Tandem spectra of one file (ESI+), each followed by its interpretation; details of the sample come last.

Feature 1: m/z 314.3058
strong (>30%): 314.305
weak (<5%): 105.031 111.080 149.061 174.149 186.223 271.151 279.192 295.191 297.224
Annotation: Ion C19H40NO2+, likely [M]+ of C19H40NO2; structure open. RT = 4.8 min

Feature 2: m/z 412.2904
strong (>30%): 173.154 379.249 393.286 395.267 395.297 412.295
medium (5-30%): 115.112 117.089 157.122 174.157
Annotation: No confident match or formula. RT = 4.9 min

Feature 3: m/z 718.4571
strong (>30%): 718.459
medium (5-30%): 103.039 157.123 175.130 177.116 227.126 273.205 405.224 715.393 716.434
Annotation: Small ions: 103.039 C4H7O3+. RT = 4.9 min

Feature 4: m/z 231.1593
strong (>30%): 231.160 [precursor]
medium (5-30%): 121.100 [C9H13+ (loss of C3H10O4)] 139.112 [C9H15O+ (loss of C3H8O3)] 185.154 [C11H21O2+ (loss of CH2O2)] 203.128 [C10H19O4+ (loss of C2H4)]
weak (<5%): 97.065 [C6H9O+ (loss of C6H14O3)] 111.114 149.095 [C10H13O+ (loss of C2H10O3)] 185.122 213.147 [C12H21O3+ (loss of H2O)]
Annotation: [M+H]+ of C12H22O4; best candidate, uncertain: 10-ethoxy-10-oxodecanoic acid, CCOC(=O)CCCCCCCCC(=O)O. Class: Fatty Acyls. Estimated probability 0.60. RT = 4.9 min.
Chance of each structure for C12H22O4 [M+H]+: 10-ethoxy-10-oxodecanoic acid, CCOC(=O)CCCCCCCCC(=O)O (0.60); Dodecanedioic acid, O=C(O)CCCCCCCCCCC(=O)O (0.04); something else (0.36)

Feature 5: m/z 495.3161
strong (>30%): 99.081 [C6H11O+] 157.122 [C9H17O2+] 493.240
medium (5-30%): 103.040 [C4H7O3+] 115.076 [C6H11O2+] 117.092 [C6H13O2+] 133.087 [C6H13O3+] 158.127 215.164 [C12H23O3+] 495.319 [precursor]
Annotation: Ion C24H47O10+, likely [M+H]+ of C24H46O10; structure open. Estimated probability 0.83. RT = 5.0 min

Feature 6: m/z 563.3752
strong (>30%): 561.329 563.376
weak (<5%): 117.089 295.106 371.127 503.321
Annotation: The ion is C27H56NaO10+. This ion alone may not settle the call. RT = 5.0 min

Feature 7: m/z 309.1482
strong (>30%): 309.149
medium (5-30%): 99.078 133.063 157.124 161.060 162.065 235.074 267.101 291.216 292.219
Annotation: Tentative composition C20H21O3+. RT = 5.0 min

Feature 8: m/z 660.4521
strong (>30%): 660.453 [precursor]
medium (5-30%): 117.055 [C5H9O3+] 117.091 [C6H13O2+] 131.071 [C6H11O3+] 157.122 [C9H17O2+] 175.134 [C9H19O3+] 233.176 [C12H25O4+] 643.427 [C31H63O13+ (loss of NH3)] 657.347 658.438
Annotation: Ion C31H66NO13+, likely [M+NH4]+ of C31H62O13; structure open. Estimated probability 0.82. RT = 5.0 min

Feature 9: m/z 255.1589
strong (>30%): 227.128 [C12H19O4+ (loss of C2H4)]
medium (5-30%): 135.116 [C10H15+ (loss of C4H8O4)] 163.112 [C11H15O+ (loss of C3H8O3)] 228.132 255.159 [precursor]
Annotation: Ion C14H23O4+, likely [M+H]+ of C14H22O4; structure open. A better scan would help confirm this. Estimated probability 0.93. RT = 5.1 min

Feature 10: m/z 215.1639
strong (>30%): 187.133 [C10H19O3+ (loss of C2H4)]
medium (5-30%): 111.082 123.116 [C9H15+ (loss of C3H8O3)] 133.098 151.110 169.118 188.102 188.137 197.118 215.163 [precursor]
Annotation: Ion C12H23O3+, likely [M+H]+ of C12H22O3; structure open. Estimated probability 0.80. RT = 5.1 min

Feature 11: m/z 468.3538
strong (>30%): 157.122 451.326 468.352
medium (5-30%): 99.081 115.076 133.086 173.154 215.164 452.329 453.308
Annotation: Losses from the precursor: NH3 to 451.326. Tentative formulas, best first: C23H50NO8+ (score 0.64, explains 79%). The first would be C23H46O8 as [M+NH4]+. If C23H50NO8+: peaks explained: 451.326 C23H47O8+, 215.164 C12H23O3+, 173.154 C10H21O2+, 157.122 C9H17O2+, 133.086 C6H13O3+, 115.076 C6H11O2+, 99.081 C6H11O+. RT = 5.2 min

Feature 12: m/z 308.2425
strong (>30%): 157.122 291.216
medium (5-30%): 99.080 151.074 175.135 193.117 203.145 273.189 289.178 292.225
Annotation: Losses from the precursor: NH3 to 291.216. Tentative formulas, best first: C15H34NO5+ (score 0.73, explains 45%). The first would be C15H30O5 as [M+NH4]+. If C15H34NO5+: main product ions: 291.216 C15H31O5+, 157.122 C9H17O2+, 99.080 C6H11O+. RT = 5.2 min

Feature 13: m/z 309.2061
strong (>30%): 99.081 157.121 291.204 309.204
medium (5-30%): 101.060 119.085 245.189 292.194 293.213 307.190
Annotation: Tentative composition C18H29O4+. RT = 5.4 min

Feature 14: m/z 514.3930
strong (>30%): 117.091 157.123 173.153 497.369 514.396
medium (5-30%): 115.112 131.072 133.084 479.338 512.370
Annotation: Losses from the precursor: NH3 to 497.369. Small ions: 157.123 C9H17O2+. Tentative formulas, best first: C29H56NO4S+ (score 0.34, explains 65%). RT = 5.4 min

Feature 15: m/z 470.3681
strong (>30%): 99.081 [C6H11O+] 157.122 [C9H17O2+] 173.153 [C10H21O2+] 453.344 [C23H49O8+ (loss of NH3)] 470.368 [precursor]
medium (5-30%): 89.060 [C4H9O2+] 103.037 115.113 [C7H15O+] 117.092 [C6H13O2+] 177.113 [C8H17O4+]
Annotation: Tentative composition C23H52NO8+. Estimated probability 0.56. RT = 5.4 min

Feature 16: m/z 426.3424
strong (>30%): 409.316 [C21H45O7+ (loss of NH3)]
medium (5-30%): 99.079 115.075 [C6H11O2+] 115.111 [C7H15O+] 117.091 [C6H13O2+] 157.123 [C9H17O2+] 173.153 [C10H21O2+] 175.132 [C9H19O3+] 407.297 426.341 [precursor]
Annotation: Tentative composition C21H48NO7+. This spectrum alone may not be enough to confirm it. Estimated probability 0.64. RT = 5.5 min.
Chance of each structure for C21H44O7 [M+NH4]+: CCCCCCCCCOCCOCCOCCOCCOCCOCCO (0.22); something else (0.78)

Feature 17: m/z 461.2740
strong (>30%): 189.111 [C9H17O4+] 227.128 245.137 [C12H21O5+] 443.264 [C24H35N4O4+ (loss of H2O)]
medium (5-30%): 171.102 [C9H15O3+] 217.141 228.131 273.171 444.266 459.272
Annotation: Tentative composition C24H37N4O5+. Estimated probability 0.51. RT = 5.5 min

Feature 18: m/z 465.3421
strong (>30%): 99.080 [C6H11O+] 157.123 [C9H17O2+]
medium (5-30%): 115.074 [C6H11O2+] 115.112 [C7H15O+] 117.091 [C6H13O2+] 133.086 [C6H13O3+] 158.128 175.133 [C9H19O3+] 215.165 [C12H23O3+] 465.342 [precursor]
Annotation: Ion C24H49O8+, likely [M+H]+ of C24H48O8; structure open. Estimated probability 0.86. RT = 5.7 min.
Chance of each structure for C24H48O8 [M+H]+: C=CCOCC(C)OCC(C)OCC(C)OCC(C)OCC(C)OCC(C)OCC(C)O (in silico) (0.16); CCC(C)(C)C(=O)OCC(C)OCC(C)OCC(C)OCC(C)OCC(C)OCC(C)O (0.03); something else (0.81)

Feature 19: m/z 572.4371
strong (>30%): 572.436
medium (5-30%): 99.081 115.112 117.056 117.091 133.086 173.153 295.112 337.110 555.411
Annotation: Losses from the precursor: NH3 to 555.411. RT = 5.7 min

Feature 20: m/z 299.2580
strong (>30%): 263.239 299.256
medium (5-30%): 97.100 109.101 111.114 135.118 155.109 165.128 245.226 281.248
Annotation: The ion is C18H35O3+. RT = 5.7 min

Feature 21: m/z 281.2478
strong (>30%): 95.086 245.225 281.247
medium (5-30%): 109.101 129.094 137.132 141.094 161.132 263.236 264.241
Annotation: The ion is C18H33O2+. RT = 5.7 min

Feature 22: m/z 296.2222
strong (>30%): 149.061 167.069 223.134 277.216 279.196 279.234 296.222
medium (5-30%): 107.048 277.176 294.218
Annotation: The ion is C17H30NO3+. RT = 5.8 min

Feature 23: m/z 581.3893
strong (>30%): 157.122 [C9H17O2+]
medium (5-30%): 99.080 [C6H11O+] 101.095 [C6H13O+] 115.075 [C6H11O2+] 117.053 [C5H9O3+] 117.091 [C6H13O2+] 158.126 175.134 [C9H19O3+] 215.165 [C12H23O3+] 273.206 [C15H29O4+]
Annotation: Tentative composition C29H57O11+. Estimated probability 0.51. RT = 5.9 min

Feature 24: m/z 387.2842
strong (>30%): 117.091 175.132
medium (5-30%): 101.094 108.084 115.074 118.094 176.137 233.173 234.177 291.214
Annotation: Tentative formulas, best first: C20H39N2O5+ (score 0.33, explains 60%). RT = 6.1 min

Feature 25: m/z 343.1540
strong (>30%): 163.075 [C10H11O2+ (loss of C10H12O3)]
medium (5-30%): 105.033 [C7H5O+] 164.078
Annotation: [M+H]+ of C20H22O5; best candidate, uncertain: Di(propylene glycol) dibenzoate, CC(COCC(C)OC(=O)c1ccccc1)OC(=O)c1ccccc1. Class: Benzene and substituted derivatives. Estimated probability 0.61. RT = 6.2 min.
Chance of each structure for C20H22O5 [M+H]+: Di(propylene glycol) dibenzoate, CC(COCC(C)OC(=O)c1ccccc1)OC(=O)c1ccccc1 (0.61); 2-(2-benzoyloxypropoxy)propyl benzoate, CC(COC(=O)c1ccccc1)OCC(C)OC(=O)c1ccccc1 (0.11); 3-(3-benzoyloxypropoxy)propyl benzoate, O=C(OCCCOCCCOC(=O)c1ccccc1)c1ccccc1 (0.10); 2-(1-benzoyloxypropan-2-yloxy)propyl benzoate, CC(COC(=O)c1ccccc1)OC(C)COC(=O)c1ccccc1 (0.09); something else (0.09)

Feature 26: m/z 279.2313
strong (>30%): 95.085 [C7H11+ (loss of C11H20O2)] 279.233 [precursor]
medium (5-30%): 109.100 [C8H13+ (loss of C10H18O2)] 123.118 [C9H15+ (loss of C9H16O2)] 137.132 [C10H17+ (loss of C8H14O2)] 147.119 151.110 195.141 209.152 [C13H21O2+ (loss of C5H10)] 223.171 [C14H23O2+ (loss of C4H8)]
Annotation: The ion is C18H31O2+. Estimated probability 0.99. RT = 6.3 min

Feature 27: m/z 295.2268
strong (>30%): 277.216 [C18H29O2+ (loss of H2O)]
medium (5-30%): 107.084 [C8H11+ (loss of C10H20O3)] 109.100 151.111 [C10H15O+ (loss of C8H16O2)] 161.131 165.128 [C11H17O+ (loss of C7H14O2)] 179.144 [C12H19O+ (loss of C6H12O2)] 278.221 293.210 295.228 [precursor]
Annotation: Likely the lipid FA 18:3;O (C18H30O3, [M+H]+). Estimated probability 0.72. RT = 6.4 min

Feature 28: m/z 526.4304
strong (>30%): 133.086 509.405 [C27H57O8+ (loss of NH3)] 526.431 [precursor]
medium (5-30%): 99.081 [C6H11O+] 117.091 [C6H13O2+] 157.121 [C9H17O2+] 175.132 [C9H19O3+] 327.203 [C14H31O8+ (loss of C13H29N)] 510.406 524.327
Annotation: Ion C27H60NO8+, likely [M+NH4]+ of C27H56O8; structure open. Class: Organooxygen compounds. A better scan would help confirm this. Estimated probability 0.85. RT = 6.9 min.
Chance of each structure for C27H56O8 [M+NH4]+: CCCCCCCCCCCCCOCCOCCOCCOCCOCCOCCOCCO (0.18); CC(C)CCCCCCCCCCOCCOCCOCCOCCOCCOCCOCCO (0.13); something else (0.69)

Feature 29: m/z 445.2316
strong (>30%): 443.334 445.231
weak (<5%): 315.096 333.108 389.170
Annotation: Tentative composition C20H39NaO7P+. Some main peaks are unassigned, so the spectrum may be mixed. RT = 7.0 min

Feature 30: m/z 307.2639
strong (>30%): 307.262 [precursor]
medium (5-30%): 95.086 [C7H11+] 109.101 [C8H13+ (loss of C12H22O2)] 123.117 [C9H15+ (loss of C11H20O2)] 149.132 [C11H17+ (loss of C9H18O2)] 151.148 [C11H19+ (loss of C9H16O2)] 243.209 [C18H27+ (loss of C2H8O2)] 261.222 [C18H29O+ (loss of C2H6O)] 262.222 291.217
Annotation: A weak lead: FA 18:3 ethyl ester, C20H34O2, [M+H]+. Estimated probability 0.57. RT = 7.4 min

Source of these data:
Acquired on: maXis
Run type: blank
Data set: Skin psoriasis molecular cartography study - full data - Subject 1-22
Keywords: Skin, Psoriasis
Repository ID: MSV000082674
